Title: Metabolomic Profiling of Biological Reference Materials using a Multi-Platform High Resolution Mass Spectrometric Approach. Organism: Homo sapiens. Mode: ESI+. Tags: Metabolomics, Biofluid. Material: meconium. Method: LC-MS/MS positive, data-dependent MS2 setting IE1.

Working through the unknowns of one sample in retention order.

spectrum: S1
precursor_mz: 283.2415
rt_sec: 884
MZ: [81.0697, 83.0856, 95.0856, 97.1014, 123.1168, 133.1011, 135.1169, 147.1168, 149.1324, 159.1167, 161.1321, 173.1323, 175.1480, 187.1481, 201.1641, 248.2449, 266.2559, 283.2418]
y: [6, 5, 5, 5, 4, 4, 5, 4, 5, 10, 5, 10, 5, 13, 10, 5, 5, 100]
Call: Best ion formula, uncertain: C21H31+. Confidence 0.79.
Peak assignments: 81.0697 C6H9+; 83.0856 C6H11+; 95.0856 C7H11+; 97.1014 C7H13+; 123.1168 C9H15+; 133.1011 C10H13+; 135.1169 C10H15+; 147.1168 C11H15+; 149.1324 C11H17+; 159.1167 C12H15+; 161.1321 C12H17+; 173.1323 C13H17+; 175.1480 C13H19+; 187.1481 C14H19+; 201.1641 C15H21+; 283.2418 precursor

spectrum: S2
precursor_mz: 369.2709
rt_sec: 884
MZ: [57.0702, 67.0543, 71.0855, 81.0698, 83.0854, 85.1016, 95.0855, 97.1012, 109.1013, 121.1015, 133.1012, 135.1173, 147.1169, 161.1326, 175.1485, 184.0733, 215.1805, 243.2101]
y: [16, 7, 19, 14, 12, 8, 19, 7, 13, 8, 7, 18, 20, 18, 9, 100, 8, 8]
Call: Fragments with one fitting formula: 161.1326 C12H17+, 147.1169 C11H15+, 135.1173 C10H15+, 133.1012 C10H13+, 121.1015 C9H13+, 109.1013 C8H13+, 97.1012 C7H13+, 95.0855 C7H11+, 85.1016 C6H13+, 83.0854 C6H11+, 81.0698 C6H9+, 71.0855 C5H11+, 67.0543 C5H7+, 57.0702 C4H9+. No formula scored well. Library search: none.

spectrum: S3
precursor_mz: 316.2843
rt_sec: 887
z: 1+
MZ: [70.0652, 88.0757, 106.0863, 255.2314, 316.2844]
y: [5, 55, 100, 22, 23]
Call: [M+H]+ of C18H37NO3; probably N,N-bis(2-hydroxyethyl)tetradecanamide, CCCCCCCCCCCCCC(=O)N(CCO)CCO or a near isomer. Confidence 0.73.
Peak assignments: 70.0652 C4H8N+; 88.0757 C4H10NO+; 106.0863 C4H12NO2+; 255.2314 C16H31O2+; 316.2844 precursor
Possible structures for C18H37NO3 [M+H]+ (probability): N,N-bis(2-hydroxyethyl)tetradecanamide, CCCCCCCCCCCCCC(=O)N(CCO)CCO: 73%; not listed: 27%

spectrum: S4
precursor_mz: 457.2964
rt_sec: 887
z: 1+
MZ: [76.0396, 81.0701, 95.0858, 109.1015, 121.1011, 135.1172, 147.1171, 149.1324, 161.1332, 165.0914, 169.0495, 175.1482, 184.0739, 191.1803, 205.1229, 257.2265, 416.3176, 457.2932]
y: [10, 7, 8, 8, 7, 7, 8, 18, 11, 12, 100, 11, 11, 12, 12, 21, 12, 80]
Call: Fragments with one fitting formula: 169.0495 C8H9O4+, 165.0914 C10H13O2+, 149.1324 C11H17+, 147.1171 C11H15+, 135.1172 C10H15+, 121.1011 C9H13+, 109.1015 C8H13+, 95.0858 C7H11+, 81.0701 C6H9+, 76.0396 C2H6NO2+. No formula scored well. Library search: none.

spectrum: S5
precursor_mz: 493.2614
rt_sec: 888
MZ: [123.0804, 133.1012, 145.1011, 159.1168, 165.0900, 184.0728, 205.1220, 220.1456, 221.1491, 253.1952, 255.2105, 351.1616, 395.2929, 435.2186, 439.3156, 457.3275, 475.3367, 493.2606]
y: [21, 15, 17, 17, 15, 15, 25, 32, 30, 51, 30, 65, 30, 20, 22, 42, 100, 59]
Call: Fragments with one fitting formula: 159.1168 C12H15+, 145.1011 C11H13+, 133.1012 C10H13+, 123.0804 C8H11O+. No formula scored well. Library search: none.

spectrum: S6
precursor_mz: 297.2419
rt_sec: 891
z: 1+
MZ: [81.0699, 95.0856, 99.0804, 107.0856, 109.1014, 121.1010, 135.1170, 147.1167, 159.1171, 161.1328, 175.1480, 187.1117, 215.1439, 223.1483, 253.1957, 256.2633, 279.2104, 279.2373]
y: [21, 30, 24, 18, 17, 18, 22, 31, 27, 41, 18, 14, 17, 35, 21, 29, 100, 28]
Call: Composition C18H33O3+; not identified further. Confidence 0.97.
Peak assignments: 81.0699 C6H9+; 95.0856 C7H11+; 99.0804 C6H11O+; 107.0856 C8H11+; 109.1014 C8H13+; 121.1010 C9H13+; 135.1170 C10H15+; 147.1167 C11H15+; 159.1171 C12H15+; 161.1328 C12H17+

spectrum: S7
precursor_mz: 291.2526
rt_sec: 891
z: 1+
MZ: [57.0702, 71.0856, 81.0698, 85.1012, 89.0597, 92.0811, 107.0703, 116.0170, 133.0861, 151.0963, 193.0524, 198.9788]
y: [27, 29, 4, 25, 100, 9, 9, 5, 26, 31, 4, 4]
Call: [M+H]+ of C16H34O4; a weak lead is 2-[2-(2-decoxyethoxy)ethoxy]ethanol, CCCCCCCCCCOCCOCCOCCO or something close to it. Class: Organooxygen compounds. Confidence 0.53.
Peak assignments: 57.0702 C4H9+; 71.0856 C5H11+; 81.0698 C6H9+; 85.1012 C6H13+; 107.0703 C4H11O3+; 151.0963 C6H15O4+
Possible structures for C16H34O4 [M+H]+ (probability): 2-[2-(2-decoxyethoxy)ethoxy]ethanol, CCCCCCCCCCOCCOCCOCCO: 53%; 2-[2-(2-decan-2-yloxyethoxy)ethoxy]ethanol, CCCCCCCCC(C)OCCOCCOCCO: 4%; not listed: 43%

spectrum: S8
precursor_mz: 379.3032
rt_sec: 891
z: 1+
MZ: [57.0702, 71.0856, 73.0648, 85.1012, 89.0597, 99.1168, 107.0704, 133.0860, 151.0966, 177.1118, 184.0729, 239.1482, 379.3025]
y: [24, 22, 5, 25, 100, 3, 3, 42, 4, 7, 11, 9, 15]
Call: [M+H]+ of C20H42O6; a weak lead is 2-[2-[2-[2-(2-decoxyethoxy)ethoxy]ethoxy]ethoxy]ethanol, CCCCCCCCCCOCCOCCOCCOCCOCCO or something close to it. Confidence 0.62.
Peak assignments: 57.0702 C4H9+; 71.0856 C5H11+; 73.0648 C4H9O+; 85.1012 C6H13+; 89.0597 C4H9O2+; 133.0860 C6H13O3+; 177.1118 C8H17O4+; 239.1482 C10H23O6+; 379.3025 precursor
Possible structures for C20H42O6 [M+H]+ (probability): 2-[2-[2-[2-(2-decoxyethoxy)ethoxy]ethoxy]ethoxy]ethanol, CCCCCCCCCCOCCOCCOCCOCCOCCO: 62%; CCCCCCC(C)CCOCCOCCOCCOCCOCCO: 3%; not listed: 35%
